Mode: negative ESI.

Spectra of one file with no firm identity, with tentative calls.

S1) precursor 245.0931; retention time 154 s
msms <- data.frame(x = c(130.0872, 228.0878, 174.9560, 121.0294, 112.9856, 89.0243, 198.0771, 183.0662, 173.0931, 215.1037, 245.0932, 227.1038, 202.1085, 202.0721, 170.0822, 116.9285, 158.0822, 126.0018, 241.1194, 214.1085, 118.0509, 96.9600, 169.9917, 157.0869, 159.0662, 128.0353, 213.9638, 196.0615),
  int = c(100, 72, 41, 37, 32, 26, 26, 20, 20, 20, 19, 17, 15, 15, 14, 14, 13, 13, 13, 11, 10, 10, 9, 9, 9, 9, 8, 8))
Tentative composition C13H13N2O3-. Much of the strong signal is not assigned to this ion.

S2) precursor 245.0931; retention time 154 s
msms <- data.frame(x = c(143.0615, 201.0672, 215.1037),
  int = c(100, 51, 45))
Peaks explained: 201.0672 C11H9N2O2-, 143.0615 C9H7N2-. Tentative composition C13H13N2O3-. Confidence 0.67.

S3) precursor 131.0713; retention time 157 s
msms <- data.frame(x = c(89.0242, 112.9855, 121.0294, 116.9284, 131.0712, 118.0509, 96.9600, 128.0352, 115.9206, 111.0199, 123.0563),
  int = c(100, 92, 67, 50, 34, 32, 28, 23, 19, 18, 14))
Neutral losses: C3H6 to 89.0242. Composition C6H11O3-; not identified further.

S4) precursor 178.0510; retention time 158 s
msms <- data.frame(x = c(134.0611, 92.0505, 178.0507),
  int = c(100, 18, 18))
Neutral losses: CO2 to 134.0611, C3H2O3 to 92.0505. Main product ions: 134.0611 C8H8NO-, 92.0505 C6H6N-. [M-H]- of C9H9NO3; best candidate, uncertain: 4-Acetamidobenzoic acid, CC(=O)Nc1ccc(C(=O)O)cc1. Class: Benzene and substituted derivatives. Confidence 0.66.
Possible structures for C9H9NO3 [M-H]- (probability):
- 4-Acetamidobenzoic acid, CC(=O)Nc1ccc(C(=O)O)cc1 (0.66)
- N-Acetylanthranilic acid, CC(=O)Nc1ccccc1C(=O)O (0.06)
- something else (0.28)

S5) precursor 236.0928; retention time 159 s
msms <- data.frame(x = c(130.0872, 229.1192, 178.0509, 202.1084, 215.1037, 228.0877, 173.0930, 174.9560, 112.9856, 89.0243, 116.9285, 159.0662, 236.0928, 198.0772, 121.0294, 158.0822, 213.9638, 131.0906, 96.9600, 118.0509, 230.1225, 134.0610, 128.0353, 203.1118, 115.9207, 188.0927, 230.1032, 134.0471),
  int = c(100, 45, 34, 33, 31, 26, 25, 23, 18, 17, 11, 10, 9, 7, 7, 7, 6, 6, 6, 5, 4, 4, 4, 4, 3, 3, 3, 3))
Fragments with one fitting formula: 173.0930 C7H13N2O3-, 130.0872 C6H12NO2-, 89.0243 C3H5O3-. Commonly read as 89.0243 (lactate), though other structures fit.

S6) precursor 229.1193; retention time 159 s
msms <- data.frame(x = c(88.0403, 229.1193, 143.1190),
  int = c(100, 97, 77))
Neutral losses: C3H2O3 to 143.1190. C10H17N2O4-; most likely C10H18N2O4 as [M-H]-. No structure assigned. Class: Carboxylic acids and derivatives. A better scan would help confirm this. Confidence 0.92.
Possible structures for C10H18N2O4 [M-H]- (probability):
- 2-[[(2S)-2-acetamido-4-methylpentanoyl]amino]acetic acid, CC(=O)NC(CC(C)C)C(=O)NCC(=O)O (0.22)
- something else (0.78)

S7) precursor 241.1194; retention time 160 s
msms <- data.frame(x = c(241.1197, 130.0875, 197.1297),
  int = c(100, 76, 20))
Neutral losses: CO2 to 197.1297. C11H17N2O4-; most likely C11H18N2O4 as [M-H]-. No structure assigned. Class: Carboxylic acids and derivatives. A better scan would help confirm this. Confidence 0.90.
Possible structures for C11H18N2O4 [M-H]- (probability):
- Pyroglutamylleucine, CC(C)CC(NC(=O)C1CCC(=O)N1)C(=O)O (0.12)
- something else (0.88)

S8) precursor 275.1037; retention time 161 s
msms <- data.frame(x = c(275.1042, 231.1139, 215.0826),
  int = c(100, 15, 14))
Neutral losses: CO2 to 231.1139, C2H4O2 to 215.0826. Composition C14H15N2O4-; not identified further. Confidence 0.98.

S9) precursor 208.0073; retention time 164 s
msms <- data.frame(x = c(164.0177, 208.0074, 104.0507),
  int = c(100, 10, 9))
Neutral losses: CO2 to 164.0177. C9H6NO3S-; most likely C9H7NO3S as [M-H]-. No structure assigned. Confidence 0.99.

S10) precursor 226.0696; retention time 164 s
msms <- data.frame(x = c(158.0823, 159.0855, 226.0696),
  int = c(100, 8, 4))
C8H13NNaO5-; most likely C7H13NO3 as [M-H+HCOONa]-. No structure assigned. Another ion of the same compound would help confirm this. Confidence 0.86.

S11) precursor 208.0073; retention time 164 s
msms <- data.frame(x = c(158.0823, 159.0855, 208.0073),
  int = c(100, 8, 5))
Composition C9H6NO3S-; not identified further. A better scan would help confirm this. Much of the strong signal is not assigned to this ion.

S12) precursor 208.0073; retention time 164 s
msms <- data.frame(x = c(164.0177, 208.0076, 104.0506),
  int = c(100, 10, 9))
Neutral losses: CO2 to 164.0177. C9H6NO3S-; most likely C9H7NO3S as [M-H]-. No structure assigned. Confidence 0.99.

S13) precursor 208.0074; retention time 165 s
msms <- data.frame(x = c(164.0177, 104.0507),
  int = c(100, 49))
Neutral losses: CO2 to 164.0177. Fragment formulas: 164.0177 C8H6NOS-, 104.0507 C7H6N-. C9H6NO3S-; most likely C9H7NO3S as [M-H]-. No structure assigned. Confidence 0.99.

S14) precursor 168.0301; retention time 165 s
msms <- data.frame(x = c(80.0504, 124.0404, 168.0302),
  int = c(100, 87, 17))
Neutral losses: CO2 to 124.0404. C7H6NO4-; most likely C7H7NO4 as [M-H]-. No structure assigned. Confidence 1.00.
Possible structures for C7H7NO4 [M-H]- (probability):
- 1-methylpyrrole-2,3-dicarboxylic acid, Cn1ccc(C(=O)O)c1C(=O)O (0.25)
- 3-methyl-1H-pyrrole-2,5-dicarboxylic acid, Cc1cc(C(=O)O)[nH]c1C(=O)O (0.07)
- 3-methyl-1H-pyrrole-2,4-dicarboxylic acid, Cc1c(C(=O)O)c[nH]c1C(=O)O (0.06)
- something else (0.62)

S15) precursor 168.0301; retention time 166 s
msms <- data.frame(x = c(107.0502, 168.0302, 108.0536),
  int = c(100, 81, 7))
Tentative composition C7H6NO4-. Much of the strong signal is not assigned to this ion.
